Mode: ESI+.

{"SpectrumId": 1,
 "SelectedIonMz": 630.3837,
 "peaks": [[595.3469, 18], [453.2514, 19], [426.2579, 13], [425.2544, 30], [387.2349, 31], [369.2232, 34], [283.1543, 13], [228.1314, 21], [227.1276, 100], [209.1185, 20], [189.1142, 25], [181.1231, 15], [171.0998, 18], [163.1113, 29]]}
Precursor loses H2O + NH3 to 595.3469. Observed at 329 s.

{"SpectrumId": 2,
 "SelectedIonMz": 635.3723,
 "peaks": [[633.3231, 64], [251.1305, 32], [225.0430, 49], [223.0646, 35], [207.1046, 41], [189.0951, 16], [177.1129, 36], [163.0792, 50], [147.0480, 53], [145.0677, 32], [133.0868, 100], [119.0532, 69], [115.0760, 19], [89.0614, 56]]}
By mass alone: 115.0760 C6H11O2+. Observed at 384 s.

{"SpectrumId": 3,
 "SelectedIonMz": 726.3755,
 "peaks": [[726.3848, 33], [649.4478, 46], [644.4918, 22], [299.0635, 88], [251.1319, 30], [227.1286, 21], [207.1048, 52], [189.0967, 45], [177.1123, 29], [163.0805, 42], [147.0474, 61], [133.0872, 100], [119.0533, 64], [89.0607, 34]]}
By mass alone: 89.0607 C4H9O2+. Observed at 362 s.

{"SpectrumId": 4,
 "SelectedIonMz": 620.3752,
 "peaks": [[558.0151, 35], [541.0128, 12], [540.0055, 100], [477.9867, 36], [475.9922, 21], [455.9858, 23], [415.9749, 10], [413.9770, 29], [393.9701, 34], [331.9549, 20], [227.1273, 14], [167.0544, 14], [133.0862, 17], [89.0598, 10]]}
By mass alone: 89.0598 C4H9O2+. Observed at 348 s.

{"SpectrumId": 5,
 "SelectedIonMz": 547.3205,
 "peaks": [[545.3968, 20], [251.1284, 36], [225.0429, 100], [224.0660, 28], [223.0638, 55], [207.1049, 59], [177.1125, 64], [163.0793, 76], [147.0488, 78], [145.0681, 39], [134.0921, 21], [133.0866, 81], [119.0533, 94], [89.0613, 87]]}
Unknown. Observed at 387 s.

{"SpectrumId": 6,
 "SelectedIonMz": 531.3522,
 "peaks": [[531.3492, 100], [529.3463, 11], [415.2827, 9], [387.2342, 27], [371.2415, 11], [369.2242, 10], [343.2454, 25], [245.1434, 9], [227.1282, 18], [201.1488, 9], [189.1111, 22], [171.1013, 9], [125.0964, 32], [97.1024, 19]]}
Ion formula C28H51O9+; adduct and structure open. A better scan would help confirm this. Observed at 376 s.

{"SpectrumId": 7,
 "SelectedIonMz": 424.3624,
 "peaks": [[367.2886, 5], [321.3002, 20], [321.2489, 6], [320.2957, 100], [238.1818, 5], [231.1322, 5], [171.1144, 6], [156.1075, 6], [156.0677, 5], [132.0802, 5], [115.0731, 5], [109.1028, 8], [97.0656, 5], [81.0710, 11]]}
Best ion formula, uncertain: C25H47N2O3+. The selected precursor is its M+1 isotope peak. Observed at 357 s.

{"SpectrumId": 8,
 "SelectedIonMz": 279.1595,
 "peaks": [[195.0229, 4], [181.1190, 3], [167.0325, 9], [163.1596, 4], [151.1415, 4], [150.0275, 13], [149.0968, 3], [149.0238, 100, "C8H5O3+"], [147.0733, 3], [145.1068, 4], [121.1031, 3], [121.0294, 17, "C7H5O2+"], [105.0721, 7], [97.0656, 3]]}
Ion C16H23O4+, likely [M+H]+ of C16H22O4; structure open. Class: Benzene and substituted derivatives. Observed at 373 s.
Possible structures for C16H22O4 [M+H]+ (probability): 9% Diisobutyl phthalate, CC(C)COC(=O)c1ccccc1C(=O)OCC(C)C; 7% Dibutyl phthalate, CCCCOC(=O)c1ccccc1C(=O)OCCCC; 84% other

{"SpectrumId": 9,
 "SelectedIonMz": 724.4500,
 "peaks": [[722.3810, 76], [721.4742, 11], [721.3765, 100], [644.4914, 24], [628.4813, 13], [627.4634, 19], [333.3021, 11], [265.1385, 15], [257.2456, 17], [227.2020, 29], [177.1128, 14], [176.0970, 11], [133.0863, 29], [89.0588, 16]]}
Precursor loses SO3 to 644.4914. By mass alone: 89.0588 C4H9O2+. Observed at 369 s.

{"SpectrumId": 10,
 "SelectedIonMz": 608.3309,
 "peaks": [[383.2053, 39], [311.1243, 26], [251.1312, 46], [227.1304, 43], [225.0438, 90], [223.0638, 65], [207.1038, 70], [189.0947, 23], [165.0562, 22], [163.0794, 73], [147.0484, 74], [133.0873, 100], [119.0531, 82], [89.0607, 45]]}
By mass alone: 89.0607 C4H9O2+. Observed at 317 s.

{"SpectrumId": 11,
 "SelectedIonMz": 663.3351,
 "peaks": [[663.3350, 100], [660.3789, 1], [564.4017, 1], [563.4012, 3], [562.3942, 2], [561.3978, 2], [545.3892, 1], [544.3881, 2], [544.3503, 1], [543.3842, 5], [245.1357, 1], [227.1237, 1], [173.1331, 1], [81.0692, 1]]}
By mass alone: 173.1331 C13H17+, 81.0692 C6H9+. Observed at 366 s.

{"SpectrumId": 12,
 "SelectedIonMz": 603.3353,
 "peaks": [[585.3275, 10, "C30H49O11+"], [415.2332, 31, "C21H35O8+"], [398.2292, 13, "C21H34O7+•"], [397.2209, 30, "C21H33O7+"], [303.1627, 12], [245.1379, 19, "C12H21O5+"], [228.1308, 13], [227.1281, 100, "C12H19O4+"], [189.1137, 29], [171.1012, 14, "C9H15O3+"], [153.0916, 19, "C9H13O2+"], [125.0971, 34, "C8H13O+"], [107.0856, 12, "C8H11+"], [97.1009, 15, "C7H13+"]]}
Best ion formula, uncertain: C30H51O12+. Observed at 325 s.

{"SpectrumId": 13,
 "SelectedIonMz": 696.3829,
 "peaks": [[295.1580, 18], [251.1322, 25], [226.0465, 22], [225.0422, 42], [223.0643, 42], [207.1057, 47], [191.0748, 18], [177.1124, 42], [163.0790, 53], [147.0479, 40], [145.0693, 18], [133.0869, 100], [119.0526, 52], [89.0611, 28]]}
No annotation. Observed at 318 s.

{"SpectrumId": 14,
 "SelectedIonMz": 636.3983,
 "peaks": [[561.4026, 18], [557.4388, 23], [556.4415, 48], [540.4136, 31, "C27H58NO9+"], [539.4156, 66, "C28H59O9+"], [371.2239, 36], [301.2690, 19], [283.1710, 24], [257.2457, 43], [221.1373, 27], [177.1130, 54], [133.0869, 100], [112.1229, 15], [89.0604, 48, "C4H9O2+"]]}
Best ion formula, uncertain: C28H62NO12S+. Observed at 353 s.

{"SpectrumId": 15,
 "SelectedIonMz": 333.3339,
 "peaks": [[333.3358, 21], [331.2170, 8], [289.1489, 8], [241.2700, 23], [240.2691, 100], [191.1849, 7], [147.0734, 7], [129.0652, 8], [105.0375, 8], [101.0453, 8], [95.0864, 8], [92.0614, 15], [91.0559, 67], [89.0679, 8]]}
By mass alone: 129.0652 C5H9N2O2+, 95.0864 C7H11+. Observed at 378 s.

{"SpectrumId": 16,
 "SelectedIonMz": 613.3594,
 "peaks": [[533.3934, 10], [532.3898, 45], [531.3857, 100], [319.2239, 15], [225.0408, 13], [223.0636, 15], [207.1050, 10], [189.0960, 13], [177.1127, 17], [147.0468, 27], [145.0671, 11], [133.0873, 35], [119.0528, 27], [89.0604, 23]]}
By mass alone: 89.0604 C4H9O2+. Observed at 386 s.

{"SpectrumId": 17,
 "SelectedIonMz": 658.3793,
 "peaks": [[623.3480, 15], [454.2490, 15], [453.2480, 34, "C24H37O8+"], [415.2265, 13], [398.2231, 11], [397.2223, 27, "C21H33O7+"], [245.1440, 16], [227.1273, 100, "C12H19O4+"], [209.1187, 12, "C12H17O3+"], [189.1125, 23, "C9H17O4+"], [181.1198, 12], [163.1128, 8, "C11H15O+"], [125.0976, 12], [97.1004, 8, "C7H13+"]]}
Ion C33H56NO12+, likely [M+NH4]+ of C33H52O12; structure open. Observed at 334 s.

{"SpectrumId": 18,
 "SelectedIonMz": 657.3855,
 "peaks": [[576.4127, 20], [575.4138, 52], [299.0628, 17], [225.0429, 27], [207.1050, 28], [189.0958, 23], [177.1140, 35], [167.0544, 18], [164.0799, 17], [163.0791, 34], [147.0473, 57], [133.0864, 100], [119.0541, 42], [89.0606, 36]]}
By mass alone: 89.0606 C4H9O2+. Observed at 384 s.

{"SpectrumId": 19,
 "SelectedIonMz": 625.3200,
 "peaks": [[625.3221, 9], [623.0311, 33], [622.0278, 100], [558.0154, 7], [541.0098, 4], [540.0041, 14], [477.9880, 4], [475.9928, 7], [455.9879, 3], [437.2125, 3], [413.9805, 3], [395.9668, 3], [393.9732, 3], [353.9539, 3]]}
Best ion formula, uncertain: C30H50NaO12+. A better scan would help confirm this. Some main peaks are unassigned, so the spectrum may be mixed. Observed at 331 s.

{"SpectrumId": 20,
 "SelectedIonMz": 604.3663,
 "peaks": [[567.3176, 19], [415.2310, 39, "C21H35O8+"], [397.2208, 38, "C21H33O7+"], [379.2131, 17], [228.1320, 16], [227.1290, 100, "C12H19O4+"], [213.1130, 23, "C11H17O4+"], [189.1134, 47, "C9H17O4+"], [172.1057, 16], [171.0990, 17], [153.0907, 19, "C9H13O2+"], [133.0999, 17], [125.0974, 43], [109.1017, 17, "C8H13+"]]}
Best ion formula, uncertain: C30H54NO11+. Observed at 336 s.

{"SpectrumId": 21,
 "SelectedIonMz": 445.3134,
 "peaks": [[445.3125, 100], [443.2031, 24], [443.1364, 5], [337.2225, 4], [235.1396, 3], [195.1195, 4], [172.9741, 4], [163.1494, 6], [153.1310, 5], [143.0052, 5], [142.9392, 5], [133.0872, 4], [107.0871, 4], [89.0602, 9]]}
Best ion formula, uncertain: C22H46NaO7+. This ion alone may not settle the call. Observed at 352 s.

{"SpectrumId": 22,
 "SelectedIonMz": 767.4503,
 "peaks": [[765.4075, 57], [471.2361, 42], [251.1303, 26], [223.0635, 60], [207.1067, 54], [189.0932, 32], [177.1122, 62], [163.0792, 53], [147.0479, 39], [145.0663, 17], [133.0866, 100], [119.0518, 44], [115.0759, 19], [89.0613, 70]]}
By mass alone: 115.0759 C6H11O2+. Observed at 381 s.

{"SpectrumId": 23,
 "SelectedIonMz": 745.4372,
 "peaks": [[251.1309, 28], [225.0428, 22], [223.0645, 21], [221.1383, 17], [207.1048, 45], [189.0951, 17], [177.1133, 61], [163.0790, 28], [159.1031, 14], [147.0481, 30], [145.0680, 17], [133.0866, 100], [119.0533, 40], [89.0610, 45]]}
No annotation. Observed at 381 s.

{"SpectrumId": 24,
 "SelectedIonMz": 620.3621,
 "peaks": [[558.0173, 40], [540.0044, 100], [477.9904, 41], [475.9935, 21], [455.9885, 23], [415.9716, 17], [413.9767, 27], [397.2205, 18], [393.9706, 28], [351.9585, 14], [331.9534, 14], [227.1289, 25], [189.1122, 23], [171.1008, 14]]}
Ion formula C30H54NO12+; adduct and structure open. A better scan would help confirm this. Some main peaks are unassigned, so the spectrum may be mixed. Observed at 329 s.

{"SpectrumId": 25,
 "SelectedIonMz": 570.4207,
 "peaks": [[489.3672, 8], [488.3619, 24], [487.3621, 37, "C27H51O7+"], [427.2116, 8], [385.2502, 9], [291.1949, 9, "C18H27O3+"], [287.3112, 18], [286.3110, 91, "C18H40NO+"], [273.2151, 9], [228.2036, 24], [227.2003, 100, "C14H27O2+"], [189.1111, 10, "C9H17O4+"], [135.0815, 9, "C9H11O+"], [133.0883, 8]]}
Best ion formula, uncertain: C28H60NO10+. Observed at 376 s.

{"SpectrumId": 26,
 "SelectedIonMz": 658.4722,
 "peaks": [[655.4065, 8], [576.4109, 24, "C30H58NO9+"], [575.4108, 29], [562.4072, 7], [437.2980, 9], [271.1156, 7], [228.2036, 30], [227.2010, 100, "C14H27O2+"], [189.1135, 9], [177.1122, 7], [175.1143, 7], [133.0868, 7], [121.1008, 7, "C9H13+"], [119.0894, 7]]}
Best ion formula, uncertain: C32H68NO12+. Observed at 374 s.

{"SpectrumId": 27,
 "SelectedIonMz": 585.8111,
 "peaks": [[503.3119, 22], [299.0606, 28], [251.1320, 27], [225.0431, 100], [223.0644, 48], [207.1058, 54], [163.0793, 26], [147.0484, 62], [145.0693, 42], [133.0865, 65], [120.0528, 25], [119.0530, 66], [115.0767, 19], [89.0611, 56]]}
No annotation. Observed at 383 s.

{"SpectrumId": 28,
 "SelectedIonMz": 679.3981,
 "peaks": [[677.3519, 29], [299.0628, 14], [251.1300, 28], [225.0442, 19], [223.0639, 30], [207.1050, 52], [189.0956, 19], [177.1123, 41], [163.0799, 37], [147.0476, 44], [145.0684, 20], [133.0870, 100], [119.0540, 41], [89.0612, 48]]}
No annotation. Observed at 382 s.

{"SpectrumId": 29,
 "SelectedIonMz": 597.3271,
 "peaks": [[519.3805, 11], [518.3726, 30], [517.3700, 100, "C26H54NaO8+"], [492.8312, 4], [438.3721, 4], [395.2733, 4], [386.2117, 4], [343.2318, 5], [330.1869, 4], [295.1836, 4], [223.0953, 4], [221.1584, 4, "C11H25O2S+"], [193.1214, 4], [152.0830, 4]]}
[M+Na]+ of C26H54O11S; a weak lead is CCCCCCCCCCCCOCCOCCOCCOCCOCCOCCOCCOS(=O)(=O)O or something close to it. Class: Organic sulfuric acids and derivatives. A better scan would help confirm this. Observed at 368 s.
Possible structures for C26H54O11S [M+Na]+ (probability): 66% CCCCCCCCCCCCOCCOCCOCCOCCOCCOCCOCCOS(=O)(=O)O; 34% other

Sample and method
Species: Homo sapiens
Mass spectrometer: maXis
Time: lab visit
Side: Right
Material: hand skin swab
Method: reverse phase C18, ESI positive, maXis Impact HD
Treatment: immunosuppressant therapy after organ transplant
Extract: methanol 100%
Clinical group: transplant recipients, chronic illness
Dataset: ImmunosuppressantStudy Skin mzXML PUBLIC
